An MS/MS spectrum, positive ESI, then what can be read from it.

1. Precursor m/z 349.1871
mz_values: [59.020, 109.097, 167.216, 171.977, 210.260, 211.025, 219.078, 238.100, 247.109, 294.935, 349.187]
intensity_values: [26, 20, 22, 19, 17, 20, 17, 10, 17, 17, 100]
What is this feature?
Tentative composition C20H26N2NaO2+. Another ion of the same compound would help confirm this. tR 179 s.

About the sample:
Mass spectrometer: maXis
Run type: standard
Dose: 10 µM
Extract: methanol
Data set: NIH Pharmacologically Active Library
Accession: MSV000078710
